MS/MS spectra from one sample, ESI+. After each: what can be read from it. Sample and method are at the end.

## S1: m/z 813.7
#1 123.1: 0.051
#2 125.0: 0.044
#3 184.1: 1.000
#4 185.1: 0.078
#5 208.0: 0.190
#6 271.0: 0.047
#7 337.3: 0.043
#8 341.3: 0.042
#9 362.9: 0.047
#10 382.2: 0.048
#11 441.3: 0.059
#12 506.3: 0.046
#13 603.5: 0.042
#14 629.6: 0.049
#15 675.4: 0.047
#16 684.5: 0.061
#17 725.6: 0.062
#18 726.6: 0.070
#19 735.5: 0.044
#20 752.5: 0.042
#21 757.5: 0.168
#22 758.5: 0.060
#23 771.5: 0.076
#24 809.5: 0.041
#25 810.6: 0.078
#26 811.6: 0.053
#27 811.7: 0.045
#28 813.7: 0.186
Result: Peaks explained: 629.6 C38H78O4P+, 441.3 C20H46N2O6P+, 184.1 C12H10NO+. Probably SM 42:2;O2, C47H93N2O6P, as [M+H]+. Confidence 0.74. tR 8.6 min.

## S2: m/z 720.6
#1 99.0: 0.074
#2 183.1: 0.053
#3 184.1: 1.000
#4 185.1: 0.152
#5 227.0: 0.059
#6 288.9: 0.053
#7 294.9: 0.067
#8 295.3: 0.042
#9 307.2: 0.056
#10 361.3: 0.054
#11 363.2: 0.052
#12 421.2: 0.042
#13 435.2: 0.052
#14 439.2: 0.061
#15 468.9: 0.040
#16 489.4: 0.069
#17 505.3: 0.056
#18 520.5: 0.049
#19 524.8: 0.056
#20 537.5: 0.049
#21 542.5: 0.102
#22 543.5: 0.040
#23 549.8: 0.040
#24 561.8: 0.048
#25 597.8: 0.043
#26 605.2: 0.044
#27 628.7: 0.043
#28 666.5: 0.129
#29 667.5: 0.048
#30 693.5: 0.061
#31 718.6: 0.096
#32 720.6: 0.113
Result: Best ion formula, uncertain: C40H83NO7P+. Confidence 0.74. tR 8.7 min.

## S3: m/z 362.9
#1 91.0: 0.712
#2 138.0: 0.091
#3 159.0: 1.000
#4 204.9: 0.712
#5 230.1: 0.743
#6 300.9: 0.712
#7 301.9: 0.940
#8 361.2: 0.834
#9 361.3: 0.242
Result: Reads as inorganic or metal-containing ion. Confidence 0.65. tR 8.8 min.

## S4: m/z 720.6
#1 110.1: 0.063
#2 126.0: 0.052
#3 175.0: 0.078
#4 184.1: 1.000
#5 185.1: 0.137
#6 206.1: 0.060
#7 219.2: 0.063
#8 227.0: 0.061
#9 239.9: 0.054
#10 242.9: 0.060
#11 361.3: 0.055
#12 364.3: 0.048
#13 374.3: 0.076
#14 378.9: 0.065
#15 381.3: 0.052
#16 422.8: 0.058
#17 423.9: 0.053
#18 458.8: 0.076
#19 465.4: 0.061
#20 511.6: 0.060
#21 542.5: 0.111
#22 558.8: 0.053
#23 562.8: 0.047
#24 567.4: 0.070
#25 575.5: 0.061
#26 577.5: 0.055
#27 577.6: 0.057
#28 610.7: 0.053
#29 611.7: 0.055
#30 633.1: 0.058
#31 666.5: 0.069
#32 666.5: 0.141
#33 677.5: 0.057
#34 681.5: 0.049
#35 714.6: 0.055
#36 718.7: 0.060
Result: Best ion formula, uncertain: C40H83NO7P+. tR 8.8 min.

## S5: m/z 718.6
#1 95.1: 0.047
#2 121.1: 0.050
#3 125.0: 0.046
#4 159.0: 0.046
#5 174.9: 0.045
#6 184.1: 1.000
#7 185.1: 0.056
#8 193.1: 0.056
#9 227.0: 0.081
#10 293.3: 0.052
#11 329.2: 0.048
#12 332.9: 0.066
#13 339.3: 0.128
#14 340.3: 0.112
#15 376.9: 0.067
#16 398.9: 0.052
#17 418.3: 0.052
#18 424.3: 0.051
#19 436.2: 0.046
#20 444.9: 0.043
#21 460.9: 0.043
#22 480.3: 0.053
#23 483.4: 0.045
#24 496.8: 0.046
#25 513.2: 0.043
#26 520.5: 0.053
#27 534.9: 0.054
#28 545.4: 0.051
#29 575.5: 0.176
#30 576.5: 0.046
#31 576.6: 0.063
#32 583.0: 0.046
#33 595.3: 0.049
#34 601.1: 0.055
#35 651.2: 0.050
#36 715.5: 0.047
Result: Fragment formulas: 520.5 C35H70NO+, 424.3 C21H47NO5P+, 193.1 C8H18O3P+, 95.1 C7H11+. Best ion formula, uncertain: C40H81NO7P+. tR 9.0 min.

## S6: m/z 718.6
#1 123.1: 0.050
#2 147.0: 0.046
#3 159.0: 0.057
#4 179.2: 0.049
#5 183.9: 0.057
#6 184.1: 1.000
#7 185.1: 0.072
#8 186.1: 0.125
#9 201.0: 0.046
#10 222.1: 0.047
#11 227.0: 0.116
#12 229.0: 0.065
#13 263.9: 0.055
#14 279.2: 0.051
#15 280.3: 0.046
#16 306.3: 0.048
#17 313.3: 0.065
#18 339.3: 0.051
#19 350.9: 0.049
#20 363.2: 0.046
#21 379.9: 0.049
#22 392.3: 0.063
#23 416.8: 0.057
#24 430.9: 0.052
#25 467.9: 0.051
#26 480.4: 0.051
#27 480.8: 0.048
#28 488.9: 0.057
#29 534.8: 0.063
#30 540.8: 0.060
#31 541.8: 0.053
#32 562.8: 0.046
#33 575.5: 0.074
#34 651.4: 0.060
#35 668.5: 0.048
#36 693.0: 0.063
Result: Likely formula C40H80NO7P ([M+H]+, ion C40H81NO7P+). Class: Glycerophospholipids. Confidence 0.74. tR 9.0 min.

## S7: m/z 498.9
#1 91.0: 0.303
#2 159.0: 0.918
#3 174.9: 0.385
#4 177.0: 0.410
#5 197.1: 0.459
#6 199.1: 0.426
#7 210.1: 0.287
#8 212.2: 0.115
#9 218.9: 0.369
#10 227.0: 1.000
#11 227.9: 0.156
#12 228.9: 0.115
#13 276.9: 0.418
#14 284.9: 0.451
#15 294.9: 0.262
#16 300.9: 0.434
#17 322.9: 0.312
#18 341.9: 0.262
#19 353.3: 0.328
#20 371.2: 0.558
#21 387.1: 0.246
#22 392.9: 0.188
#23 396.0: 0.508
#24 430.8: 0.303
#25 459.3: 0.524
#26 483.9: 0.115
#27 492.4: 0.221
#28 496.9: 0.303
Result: Reads as inorganic or metal-containing ion. Confidence 0.65. tR 9.0 min.

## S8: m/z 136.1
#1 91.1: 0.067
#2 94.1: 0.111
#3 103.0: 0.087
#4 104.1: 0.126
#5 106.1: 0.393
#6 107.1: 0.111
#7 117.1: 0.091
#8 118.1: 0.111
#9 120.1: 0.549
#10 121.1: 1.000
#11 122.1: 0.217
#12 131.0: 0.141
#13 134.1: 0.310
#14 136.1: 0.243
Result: Composition C9H14N+; not identified further. A better scan would help confirm this. tR 9.1 min.

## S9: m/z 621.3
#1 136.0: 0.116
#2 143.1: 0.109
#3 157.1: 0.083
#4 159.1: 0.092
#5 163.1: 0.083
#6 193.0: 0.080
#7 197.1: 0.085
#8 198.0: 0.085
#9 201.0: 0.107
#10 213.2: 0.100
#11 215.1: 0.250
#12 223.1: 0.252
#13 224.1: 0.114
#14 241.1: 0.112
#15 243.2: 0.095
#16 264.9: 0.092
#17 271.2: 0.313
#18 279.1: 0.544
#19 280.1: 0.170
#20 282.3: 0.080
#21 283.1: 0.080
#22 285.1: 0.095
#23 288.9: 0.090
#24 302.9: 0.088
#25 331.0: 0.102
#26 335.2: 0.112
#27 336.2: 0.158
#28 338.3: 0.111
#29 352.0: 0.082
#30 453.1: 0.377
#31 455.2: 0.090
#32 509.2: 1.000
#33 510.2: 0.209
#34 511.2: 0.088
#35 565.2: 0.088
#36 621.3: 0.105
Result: Composition C33H51O7P2+; not identified further. A better scan would help confirm this. tR 9.1 min.

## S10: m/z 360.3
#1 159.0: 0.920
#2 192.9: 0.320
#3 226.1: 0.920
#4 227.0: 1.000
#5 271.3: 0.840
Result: Composition C22H43NNaO+; not identified further. Another ion of the same compound would help confirm this. tR 9.1 min.

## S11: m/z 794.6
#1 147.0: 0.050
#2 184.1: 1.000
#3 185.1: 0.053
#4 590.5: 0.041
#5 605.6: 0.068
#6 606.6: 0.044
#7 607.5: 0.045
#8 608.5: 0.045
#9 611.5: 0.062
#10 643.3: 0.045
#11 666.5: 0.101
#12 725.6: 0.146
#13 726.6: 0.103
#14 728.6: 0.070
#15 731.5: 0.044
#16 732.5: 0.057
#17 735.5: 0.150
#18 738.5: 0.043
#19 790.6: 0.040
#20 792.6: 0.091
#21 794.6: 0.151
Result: Peaks explained: 735.5 C43H76O7P+, 184.1 C12H10NO+. Probably PC O-38:5, C46H84NO7P, as [M+H]+. Confidence 0.74. tR 9.1 min.

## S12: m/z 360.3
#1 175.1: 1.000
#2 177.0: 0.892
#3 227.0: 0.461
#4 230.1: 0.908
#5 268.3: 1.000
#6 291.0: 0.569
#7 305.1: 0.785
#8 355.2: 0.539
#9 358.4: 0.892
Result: Composition C22H43NNaO+; not identified further. Another ion of the same compound would help confirm this. tR 9.1 min.

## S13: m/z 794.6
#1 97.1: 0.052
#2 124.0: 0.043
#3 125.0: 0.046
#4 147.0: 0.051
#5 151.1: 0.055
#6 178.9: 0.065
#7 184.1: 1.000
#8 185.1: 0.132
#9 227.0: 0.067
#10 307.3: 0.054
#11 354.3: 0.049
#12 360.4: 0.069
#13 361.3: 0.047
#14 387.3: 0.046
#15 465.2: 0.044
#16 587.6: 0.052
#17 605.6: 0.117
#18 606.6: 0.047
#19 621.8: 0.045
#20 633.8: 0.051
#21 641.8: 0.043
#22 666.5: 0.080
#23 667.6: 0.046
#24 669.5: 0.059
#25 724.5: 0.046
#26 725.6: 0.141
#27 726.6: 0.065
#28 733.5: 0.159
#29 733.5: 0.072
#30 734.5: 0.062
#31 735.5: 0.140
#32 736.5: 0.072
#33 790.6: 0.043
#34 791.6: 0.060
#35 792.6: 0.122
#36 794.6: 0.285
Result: Fragments: 735.5 C43H76O7P+, 587.6 C43H71+, 361.3 C27H37+. Best ion formula, uncertain: C46H85NO7P+. tR 9.2 min.

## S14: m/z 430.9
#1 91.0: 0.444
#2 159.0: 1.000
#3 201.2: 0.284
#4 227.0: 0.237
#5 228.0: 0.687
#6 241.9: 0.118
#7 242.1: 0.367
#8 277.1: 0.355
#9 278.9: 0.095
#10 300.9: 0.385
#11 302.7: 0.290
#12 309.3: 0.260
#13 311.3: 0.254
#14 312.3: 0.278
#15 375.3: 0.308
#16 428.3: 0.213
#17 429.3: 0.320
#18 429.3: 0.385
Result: Reads as inorganic or metal-containing ion. A better scan would help confirm this. Confidence 0.77. tR 9.2 min.

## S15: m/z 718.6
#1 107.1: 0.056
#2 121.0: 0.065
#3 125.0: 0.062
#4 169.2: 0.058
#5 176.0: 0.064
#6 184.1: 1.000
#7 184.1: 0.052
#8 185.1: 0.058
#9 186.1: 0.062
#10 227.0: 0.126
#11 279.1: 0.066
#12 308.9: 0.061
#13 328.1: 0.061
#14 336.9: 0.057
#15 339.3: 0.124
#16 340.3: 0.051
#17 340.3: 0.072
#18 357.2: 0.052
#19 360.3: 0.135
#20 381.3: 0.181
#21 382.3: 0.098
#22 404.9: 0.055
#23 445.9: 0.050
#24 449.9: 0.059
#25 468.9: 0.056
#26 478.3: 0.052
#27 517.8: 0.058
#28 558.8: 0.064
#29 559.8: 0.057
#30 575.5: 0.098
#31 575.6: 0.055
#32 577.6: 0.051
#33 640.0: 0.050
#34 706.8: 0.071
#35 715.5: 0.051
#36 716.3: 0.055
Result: Main product ions: 575.5 C34H72O4P+, 340.3 C21H42NO2+, 186.1 C8H12NO4+, 184.1 C12H10NO+. A weak lead: PC O-32:1, C40H80NO7P, [M+H]+. Confidence 0.57. tR 9.2 min.

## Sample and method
Organism or sample type: Homo sapiens
Acquired on: maXis
Study design: Longitudinal sputum samples from a single cystic fibrosis patient over about four years, covering four pulmonary exacerbation events. The study asks whether lipids and other metabolites track exacerbation, treatment and stable states in this individual.
This injection: method: maXis qTOF, positive mode; extract: ethyl acetate then methanol; material: sputum; clinical group: cystic fibrosis
Project: 4y longitudinal
Repository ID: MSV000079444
